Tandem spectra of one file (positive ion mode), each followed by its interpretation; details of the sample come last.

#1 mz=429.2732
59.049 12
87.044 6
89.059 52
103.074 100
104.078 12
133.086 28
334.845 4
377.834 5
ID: [M+H]+ of C19H40O10, probably nonaethylene glycol monomethyl ether, COCCOCCOCCOCCOCCOCCOCCOCCOCCO. Likely class: Organooxygen compounds. (p = 0.74). Elutes at 3.3 min.
Fragment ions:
- 59.049: C3H7O+
- 87.044: C4H7O2+
- 89.059: C4H9O2+
- 103.074: C5H11O2+
- 133.086: C6H13O3+
Ranked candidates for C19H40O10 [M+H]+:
- nonaethylene glycol monomethyl ether, COCCOCCOCCOCCOCCOCCOCCOCCOCCO 74%
- other 26%

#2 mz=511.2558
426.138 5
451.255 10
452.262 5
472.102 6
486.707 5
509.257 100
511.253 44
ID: Composition C21H44KO11+; not identified further. Another ion of the same compound would help confirm this. Much of the strong signal is not assigned to this ion. Elutes at 3.4 min.

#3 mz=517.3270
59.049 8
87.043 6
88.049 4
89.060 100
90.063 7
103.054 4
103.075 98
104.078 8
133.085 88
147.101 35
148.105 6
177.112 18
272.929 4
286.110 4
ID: Tentatively COCCOCCOCCOCCOCCOCCOCCOCCOCCOCCOCCO (C23H48O12, [M+H]+). Likely class: Organooxygen compounds. (p = 0.69). Elutes at 3.5 min.
Fragment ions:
- 59.049: C3H7O+
- 87.043: C4H7O2+
- 89.060: C4H9O2+
- 103.054: C8H7+
- 103.075: C5H11O2+
- 133.085: C6H13O3+
- 147.101: C7H15O3+
- 177.112: C8H17O4+
Ranked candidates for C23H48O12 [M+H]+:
- COCCOCCOCCOCCOCCOCCOCCOCCOCCOCCOCCO 69%
- other 31%

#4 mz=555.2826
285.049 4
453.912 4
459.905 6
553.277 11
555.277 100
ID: Composition C23H48KO12+; not identified further. Another ion of the same compound would help confirm this. Elutes at 3.5 min.

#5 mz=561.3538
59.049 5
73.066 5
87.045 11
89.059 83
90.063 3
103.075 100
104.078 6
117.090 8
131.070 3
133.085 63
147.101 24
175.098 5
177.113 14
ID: Tentatively COCCOCCOCCOCCOCCOCCOCCOCCOCCOCCOCCOCCO (C25H52O13, [M+H]+). Likely class: Organooxygen compounds. (p = 0.64). Elutes at 3.6 min.
Fragment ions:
- 59.049: C3H7O+
- 87.045: C4H7O2+
- 89.059: C4H9O2+
- 103.075: C5H11O2+
- 117.090: C6H13O2+
- 133.085: C6H13O3+
- 147.101: C7H15O3+
Ranked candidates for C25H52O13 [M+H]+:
- COCCOCCOCCOCCOCCOCCOCCOCCOCCOCCOCCOCCO 64%
- other 36%

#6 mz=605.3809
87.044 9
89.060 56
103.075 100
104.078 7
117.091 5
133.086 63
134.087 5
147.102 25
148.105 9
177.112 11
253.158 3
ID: Tentatively COCCOCCOCCOCCOCCOCCOCCOCCOCCOCCOCCOCCOCCO (C27H56O14, [M+H]+). Likely class: Organooxygen compounds. (p = 0.61). Elutes at 3.7 min.
Fragment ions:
- 87.044: C4H7O2+
- 89.060: C4H9O2+
- 103.075: C5H11O2+
- 117.091: C6H13O2+
- 133.086: C6H13O3+
- 147.102: C7H15O3+
- 177.112: C8H17O4+
Ranked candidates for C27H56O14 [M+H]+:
- COCCOCCOCCOCCOCCOCCOCCOCCOCCOCCOCCOCCOCCO 61%
- other 39%

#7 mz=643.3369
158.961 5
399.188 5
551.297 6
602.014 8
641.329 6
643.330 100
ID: Best ion formula, uncertain: C27H56KO14+. Another ion of the same compound would help confirm this. Elutes at 3.7 min.

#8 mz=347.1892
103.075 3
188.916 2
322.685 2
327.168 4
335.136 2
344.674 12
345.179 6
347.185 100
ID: Best ion formula, uncertain: C20H27O5+. A better scan would help confirm this. Elutes at 3.7 min.

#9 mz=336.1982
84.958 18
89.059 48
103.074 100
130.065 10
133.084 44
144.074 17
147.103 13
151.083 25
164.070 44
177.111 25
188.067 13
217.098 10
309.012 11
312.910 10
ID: Low-mass fragments fit 130.065 C9H8N+, 89.059 C4H9O2+. Commonly read as 89.059 (polyethylene glycol unit), though other structures fit. Ranked ion formulas (unconfirmed): C14H30N3O4S+, score 0.39. Elutes at 3.7 min.

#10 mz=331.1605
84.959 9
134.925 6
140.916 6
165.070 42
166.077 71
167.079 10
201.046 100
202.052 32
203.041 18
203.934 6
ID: [M+H]+ of C19H23ClN2O, probably 2-[4-[(4-chlorophenyl)-phenylmethyl]piperazin-1-yl]ethanol, OCCN1CCN(C(c2ccccc2)c2ccc(Cl)cc2)CC1. Likely class: Benzene and substituted derivatives. (p = 0.73). Elutes at 4.5 min.
Fragment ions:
- 165.070: C13H9+ loss of C6H15ClN2O
- 166.077: C13H10+•
- 201.046: C13H10Cl+ loss of C6H14N2O
Ranked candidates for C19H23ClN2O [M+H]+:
- 2-[4-[(4-chlorophenyl)-phenylmethyl]piperazin-1-yl]ethanol, OCCN1CCN(C(c2ccccc2)c2ccc(Cl)cc2)CC1 73%
- other 27%

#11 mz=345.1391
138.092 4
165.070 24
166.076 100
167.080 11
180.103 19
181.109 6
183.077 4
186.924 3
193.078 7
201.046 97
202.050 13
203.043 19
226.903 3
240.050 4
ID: [M+H]+ of C19H21ClN2O2, probably De(carboxymethoxy) cetirizine acetic acid, O=C(O)CN1CCN(C(c2ccccc2)c2ccc(Cl)cc2)CC1. Likely class: Benzene and substituted derivatives. (p = 0.77). Elutes at 4.5 min.
Fragment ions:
- 165.070: C13H9+ loss of C6H13ClN2O2
- 166.076: C13H10+•
- 193.078: C12H14Cl+ loss of C7H8N2O2
- 201.046: C13H10Cl+ loss of C6H12N2O2
Ranked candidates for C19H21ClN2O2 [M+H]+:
- De(carboxymethoxy) cetirizine acetic acid, O=C(O)CN1CCN(C(c2ccccc2)c2ccc(Cl)cc2)CC1 77%
- other 23%

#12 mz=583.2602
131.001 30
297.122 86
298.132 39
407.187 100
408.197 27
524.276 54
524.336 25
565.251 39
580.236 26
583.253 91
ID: Best ion formula, uncertain: C33H35N4O6+. (p = 0.78). Elutes at 5.3 min.
Fragment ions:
- 297.122: C17H17N2O3+
- 298.132: C20H16N3+
- 407.187: C26H23N4O+ loss of C7H12O5
- 408.197: C28H26NO2+ loss of C5H9N3O4
- 583.253: C33H35N4O6+ (precursor)

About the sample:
Organism: Homo sapiens
Mass spectrometer: maXis
Preparation in this study: Fecal extracts analysed by C18 reversed-phase UHPLC coupled to a high-resolution Q-Exactive mass spectrometer.
Clinical group: ulcerative colitis
Material: feces
Study: IBD Severity Part 2 Human Samples
